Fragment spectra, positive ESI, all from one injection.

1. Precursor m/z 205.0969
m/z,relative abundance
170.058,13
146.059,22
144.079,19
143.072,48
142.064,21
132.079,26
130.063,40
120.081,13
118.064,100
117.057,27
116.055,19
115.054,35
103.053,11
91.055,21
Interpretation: Low-mass fragments fit 120.081 C8H10N+, 91.055 C7H7+. RT = 43 s

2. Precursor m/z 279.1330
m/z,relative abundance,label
234.110,10,
181.035,13,
174.090,9,C11H12NO+ (loss of C3H7NO3)
173.053,11,
167.091,10,
154.915,8,
148.092,15,
147.090,100,
140.999,10,
134.089,8,
132.067,9,C5H10NO3+ (loss of C9H9NO)
131.058,11,
128.965,10,
84.041,8,
Interpretation: C14H19N2O4+; most likely C14H18N2O4 as [M+H]+. No structure assigned. A better scan would help confirm this. (p = 0.73). RT = 177 s.
Chance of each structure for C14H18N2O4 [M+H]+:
0.35 alpha-ribazole, Cc1cc2ncn(C3OC(CO)C(O)C3O)c2cc1C
0.65 other

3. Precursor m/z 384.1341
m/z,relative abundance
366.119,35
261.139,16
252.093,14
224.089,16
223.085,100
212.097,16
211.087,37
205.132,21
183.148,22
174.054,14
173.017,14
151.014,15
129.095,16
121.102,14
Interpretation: Mass differences fit C5H8O4 to 252.093. Low-mass fragments fit 121.102 C9H13+. RT = 238 s

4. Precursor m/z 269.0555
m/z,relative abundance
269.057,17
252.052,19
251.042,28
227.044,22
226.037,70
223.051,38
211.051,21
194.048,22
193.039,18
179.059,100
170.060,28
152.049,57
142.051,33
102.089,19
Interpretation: Composition C14H9N2O4+; not identified further. RT = 253 s

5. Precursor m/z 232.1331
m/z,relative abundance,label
232.135,20,C14H18NO2+ precursor
187.092,11,
186.090,73,C12H12NO+ (loss of C2H6O)
177.043,12,
176.067,11,
172.075,47,C11H10NO+ (loss of C3H8O)
162.056,14,C9H8NO2+ (loss of C5H10)
160.068,16,
159.066,100,
158.059,25,C10H8NO+ (loss of C4H10O)
144.045,22,C9H6NO+ (loss of C5H12O)
130.065,57,C9H8N+ (loss of C5H10O2)
116.051,17,C8H6N+ (loss of C6H12O2)
91.052,14,
Interpretation: C14H18NO2+; most likely C14H17NO2 as [M+H]+. No structure assigned. (p = 0.85). RT = 280 s

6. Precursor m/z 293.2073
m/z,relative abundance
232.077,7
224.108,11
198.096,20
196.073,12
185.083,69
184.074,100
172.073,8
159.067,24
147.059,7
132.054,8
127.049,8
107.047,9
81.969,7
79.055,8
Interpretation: Low-mass fragments fit 79.055 C6H7+. RT = 391 s

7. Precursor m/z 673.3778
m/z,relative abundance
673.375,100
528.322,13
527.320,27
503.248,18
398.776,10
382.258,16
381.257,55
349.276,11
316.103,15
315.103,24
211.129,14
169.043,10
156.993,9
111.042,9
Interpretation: Ion formula probably C32H58NaO13+. A better scan would help confirm this. RT = 410 s

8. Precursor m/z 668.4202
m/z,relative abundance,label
622.014,12,
503.239,13,
381.261,16,
360.276,18,C19H38NO5+
257.100,20,C12H17O6+
172.143,15,
171.137,100,C10H19O2+
171.063,17,
153.127,52,C10H17O+
147.065,18,C6H11O4+
135.119,27,
129.052,47,
127.035,12,
111.043,12,
Interpretation: C32H62NO13+; most likely C32H58O13 as [M+NH4]+. No structure assigned. A better scan would help confirm this. (p = 0.76). RT = 410 s.
Chance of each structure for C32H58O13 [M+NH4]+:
0.26 CCCCCCCC(CC(=O)O)OC(=O)CC(CCCCCCC)OC1OC(C)C(O)C(OC2OC(C)C(O)C(O)C2O)C1O
0.20 Rha-Rha-C10-C10, CCCCCCCC(CC(=O)O)OC(=O)CC(CCCCCCC)OC1OC(C)C(O)C(O)C1OC1OC(C)C(O)C(O)C1O
0.54 other

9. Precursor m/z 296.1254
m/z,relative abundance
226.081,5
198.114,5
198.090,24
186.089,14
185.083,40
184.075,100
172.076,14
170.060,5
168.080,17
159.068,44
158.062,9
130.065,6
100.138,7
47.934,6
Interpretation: Low-mass fragments fit 130.065 C9H8N+. RT = 423 s

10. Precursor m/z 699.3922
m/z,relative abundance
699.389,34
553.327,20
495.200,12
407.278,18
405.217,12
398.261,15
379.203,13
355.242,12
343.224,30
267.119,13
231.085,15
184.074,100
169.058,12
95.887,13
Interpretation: Ranked ion formulas (unconfirmed): C41H52FN4O5+, score 0.32. RT = 429 s

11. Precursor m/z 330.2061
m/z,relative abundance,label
328.235,12,
289.199,23,
288.195,100,C18H26NO2+ (loss of C2H2O)
288.112,14,
198.089,9,
193.053,9,
188.068,11,
186.092,10,C12H12NO+ (loss of C8H16O2)
172.074,11,C11H10NO+ (loss of C9H18O2)
159.067,49,
158.060,9,C10H8NO+ (loss of C10H20O2)
149.059,9,C9H9O2+ (loss of C11H19NO)
105.034,12,C7H5O+
85.098,10,
Interpretation: Ion formula probably C20H28NO3+. (p = 0.83). RT = 430 s

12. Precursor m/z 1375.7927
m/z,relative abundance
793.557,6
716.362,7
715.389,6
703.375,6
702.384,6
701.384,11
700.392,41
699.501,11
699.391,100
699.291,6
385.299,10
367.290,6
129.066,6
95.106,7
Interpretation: Composition C68H120NaO26+; not identified further. This ion alone may not settle the call. Much of the strong signal is not assigned to this ion. RT = 438 s

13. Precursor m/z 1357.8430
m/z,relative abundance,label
533.375,7,
497.350,7,C28H49O7+
439.181,5,C18H31O12+
388.313,25,
387.310,100,C22H43O5+
369.299,12,C22H41O4+
293.122,38,C12H21O8+
257.099,6,
239.088,6,C19H11+
217.178,5,C12H25O3+
199.169,13,C12H23O2+
189.149,7,C10H21O3+
171.138,8,C10H19O2+
111.043,6,C6H7O2+
Interpretation: Ion formula probably C68H125O26+. (p = 0.75). RT = 455 s.
Chance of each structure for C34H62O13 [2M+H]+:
0.10 CCCCCCCCCC(CC(=O)OC(CCCCCCC)CC(=O)O)OC1OC(C)C(O)C(O)C1OC1OC(C)C(O)C(O)C1O
0.07 CCCCCCCCCC(CC(=O)O)OC(=O)CC(CCCCCCC)OC1OC(C)C(O)C(O)C1OC1OC(C)C(O)C(O)C1O
0.83 other

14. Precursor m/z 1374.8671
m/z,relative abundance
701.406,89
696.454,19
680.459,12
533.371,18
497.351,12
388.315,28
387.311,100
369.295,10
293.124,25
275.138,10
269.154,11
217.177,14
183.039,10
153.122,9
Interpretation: Composition C68H128NO26+; not identified further. This ion alone may not settle the call. RT = 457 s

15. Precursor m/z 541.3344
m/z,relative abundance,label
541.335,100,C27H50NaO9+ precursor
397.281,11,C19H41O8+ (loss of C8H9NaO)
396.279,17,
396.157,9,
395.275,88,C21H40NaO5+ (loss of C6H10O4)
372.208,11,
371.204,15,
358.196,12,
357.189,42,
340.325,10,
281.165,9,
211.130,56,C10H20NaO3+
187.058,11,C6H12NaO5+
169.050,25,C8H9O4+
Interpretation: Ion formula probably C27H50NaO9+. (p = 0.82). RT = 466 s

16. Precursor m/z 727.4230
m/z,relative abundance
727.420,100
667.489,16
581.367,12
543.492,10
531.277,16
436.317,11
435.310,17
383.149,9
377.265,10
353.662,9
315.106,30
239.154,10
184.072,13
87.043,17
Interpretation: Mass differences fit C6H10O4 to 581.367. Low-mass fragments fit 87.043 C4H7O2+. RT = 477 s

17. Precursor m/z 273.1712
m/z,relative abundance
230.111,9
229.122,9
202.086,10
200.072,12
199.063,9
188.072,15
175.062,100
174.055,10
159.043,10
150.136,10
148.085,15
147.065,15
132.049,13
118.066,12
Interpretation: Low-mass fragments fit 118.066 C8H8N+. Ranked ion formulas (unconfirmed): C15H21N4O+, score 0.13. RT = 498 s

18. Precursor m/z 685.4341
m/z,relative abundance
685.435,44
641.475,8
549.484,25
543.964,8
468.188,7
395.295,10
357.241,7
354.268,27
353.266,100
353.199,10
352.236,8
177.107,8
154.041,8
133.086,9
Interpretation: Ion formula probably C42H63NaO4P+. This ion alone may not settle the call. RT = 502 s

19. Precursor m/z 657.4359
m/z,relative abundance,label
528.305,11,
527.301,20,C31H43O7+ (loss of C8H18O)
472.242,11,
471.236,24,C27H35O7+ (loss of C12H26O)
433.189,14,C23H29O8+
415.230,12,C21H35O8+
415.178,62,C23H27O7+
324.189,26,
323.184,100,C18H27O5+
268.125,28,
267.123,89,C14H19O5+
260.172,10,
259.167,23,C17H23O2+
149.060,20,C9H9O2+
Interpretation: Ion formula probably C39H61O8+. A better scan would help confirm this. (p = 0.72). RT = 512 s.
Chance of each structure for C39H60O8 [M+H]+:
0.24 CC(C)(C)c1cc(CCC(=O)OCC(CO)(CO)COC(=O)CCc2cc(C(C)(C)C)c(O)c(C(C)(C)C)c2)cc(C(C)(C)C)c1O
0.08 CC(C)(C)c1cc(CCC(=O)OCC(C)(COC(=O)CCc2cc(C(C)(C)C)c(O)c(C(C)(C)C)c2)C(O)O)cc(C(C)(C)C)c1O
0.68 other

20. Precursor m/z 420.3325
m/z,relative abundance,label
321.001,16,
307.045,11,
289.014,10,
283.259,10,
229.161,9,
197.129,9,
173.928,9,
173.143,11,
172.140,9,
171.137,100,C10H19O2+
161.092,10,
147.116,10,C11H15+
121.047,11,
110.068,10,
Interpretation: Ion formula probably C22H46NO6+. (p = 0.55). RT = 514 s

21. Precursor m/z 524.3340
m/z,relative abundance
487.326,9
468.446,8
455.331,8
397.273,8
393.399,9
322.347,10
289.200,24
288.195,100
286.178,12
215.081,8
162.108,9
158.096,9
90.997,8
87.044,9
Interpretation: Low-mass fragments fit 158.096 C11H12N+, 87.044 C4H7O2+. RT = 518 s

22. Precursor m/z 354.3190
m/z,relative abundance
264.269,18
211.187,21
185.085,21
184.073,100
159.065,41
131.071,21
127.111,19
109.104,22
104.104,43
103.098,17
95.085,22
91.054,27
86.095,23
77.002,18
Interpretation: Low-mass fragments fit 103.098 C3H11N4+, 91.054 C7H7+. RT = 519 s

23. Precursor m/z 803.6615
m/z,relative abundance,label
688.896,4,
661.615,16,
563.553,6,C36H71N2O2+
430.988,5,
285.002,5,
266.996,5,
265.245,5,
221.226,4,C16H29+
185.074,6,
184.116,4,
184.072,100,C5H15NO4P+
124.999,11,
104.102,5,
86.097,9,C5H12N+
Interpretation: Ion formula probably C45H92N2O7P+. (p = 0.75). RT = 523 s

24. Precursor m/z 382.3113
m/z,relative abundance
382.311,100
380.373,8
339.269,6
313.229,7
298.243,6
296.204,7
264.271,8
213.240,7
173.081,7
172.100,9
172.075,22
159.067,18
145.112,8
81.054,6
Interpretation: Ion formula probably C26H40NO+. A better scan would help confirm this. RT = 528 s

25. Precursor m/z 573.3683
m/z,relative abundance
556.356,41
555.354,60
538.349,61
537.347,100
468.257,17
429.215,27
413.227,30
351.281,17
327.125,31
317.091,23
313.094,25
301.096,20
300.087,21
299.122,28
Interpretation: Mass differences fit H2O to 555.354, 2 H2O to 537.347. RT = 538 s

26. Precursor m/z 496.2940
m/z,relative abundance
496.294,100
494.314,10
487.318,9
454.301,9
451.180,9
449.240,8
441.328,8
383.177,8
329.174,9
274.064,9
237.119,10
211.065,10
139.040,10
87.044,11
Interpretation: Ion formula probably C28H44NNaO3P+. This ion alone may not settle the call. RT = 542 s

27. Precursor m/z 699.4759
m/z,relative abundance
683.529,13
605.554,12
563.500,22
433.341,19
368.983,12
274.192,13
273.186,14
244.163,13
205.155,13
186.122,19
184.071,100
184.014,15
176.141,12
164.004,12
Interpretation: Ion formula probably C37H68N2O8P+. A better scan would help confirm this. RT = 549 s

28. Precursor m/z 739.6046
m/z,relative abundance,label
601.507,16,C35H69O7+ (loss of C7H15NaO)
597.483,20,
558.495,10,
399.221,9,
385.236,10,
383.310,15,
382.303,22,
381.297,100,
322.240,12,
284.166,8,
275.023,10,
200.121,11,
184.074,15,
164.011,19,
Interpretation: Composition C42H84NaO8+; not identified further. A better scan would help confirm this. (p = 0.93). RT = 551 s

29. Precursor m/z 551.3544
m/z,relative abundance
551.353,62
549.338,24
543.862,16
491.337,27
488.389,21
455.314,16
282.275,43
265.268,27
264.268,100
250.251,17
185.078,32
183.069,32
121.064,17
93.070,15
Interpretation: Ion formula probably C29H52NaO8+. A better scan would help confirm this. Much of the strong signal is not assigned to this ion. RT = 565 s

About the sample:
Organism listed for the study: Homo sapiens
Mass spectrometer: maXis
Study design: Cystic fibrosis bacterial and fungal isolates were grown in artificial sputum medium in plate format and profiled by LC-MS/MS. The design is a collection of isolates with blanks and mixed-culture controls, not a designed comparison.
Preparation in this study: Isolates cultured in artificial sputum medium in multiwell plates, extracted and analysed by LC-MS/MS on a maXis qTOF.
Medium: artificial sputum medium
Material: culture
Title: CF Strains ASM Media
